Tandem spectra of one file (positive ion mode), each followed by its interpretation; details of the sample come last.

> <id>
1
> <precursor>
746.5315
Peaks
195.0027; 59
261.2560; 27
265.2536; 26
279.2671; 52 "C19H35O+"
339.2948; 26
341.2719; 23
353.3035; 56 "C22H41O3+"
381.2972; 38
605.5119; 1000 "C38H69O5+"
606.5172; 364
607.5183; 102
743.5831; 32
744.5865; 23
744.6472; 24
$$$$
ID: Best ion formula, uncertain: C40H77NO9P+. RT 12.1 min.

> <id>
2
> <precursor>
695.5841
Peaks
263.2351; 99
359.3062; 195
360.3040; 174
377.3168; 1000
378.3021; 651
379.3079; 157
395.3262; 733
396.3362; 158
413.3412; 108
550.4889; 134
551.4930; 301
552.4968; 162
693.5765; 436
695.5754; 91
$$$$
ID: Formula candidates: C41H80N2O4P+ (76% of fragment height). RT 12.2 min.

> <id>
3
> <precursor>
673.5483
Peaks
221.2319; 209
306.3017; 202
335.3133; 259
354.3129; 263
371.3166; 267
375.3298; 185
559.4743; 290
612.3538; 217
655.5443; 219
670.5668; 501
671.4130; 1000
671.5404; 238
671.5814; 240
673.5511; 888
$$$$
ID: The ion is C39H74N2NaO5+. Another ion of the same compound would help confirm this. RT 11.7 min.

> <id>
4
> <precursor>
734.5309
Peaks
265.2545; 169
308.2949; 82 "C20H38NO+"
339.2887; 178 "C21H39O3+"
355.2850; 410 "C21H39O4+"
381.2995; 568 "C23H41O4+"
382.3034; 128
413.2055; 77
575.5024; 507 "C37H67O4+"
591.4979; 1000 "C37H67O5+"
592.5024; 508
593.5111; 519 "C37H69O5+"
594.5163; 175
597.4835; 710 "C32H70O7P+"
695.4611; 284
$$$$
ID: Best ion formula, uncertain: C39H77NO9P+. Likely class: Glycerophospholipids. RT 12.1 min.

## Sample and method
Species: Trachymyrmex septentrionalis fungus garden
Mass spectrometer: maXis
Study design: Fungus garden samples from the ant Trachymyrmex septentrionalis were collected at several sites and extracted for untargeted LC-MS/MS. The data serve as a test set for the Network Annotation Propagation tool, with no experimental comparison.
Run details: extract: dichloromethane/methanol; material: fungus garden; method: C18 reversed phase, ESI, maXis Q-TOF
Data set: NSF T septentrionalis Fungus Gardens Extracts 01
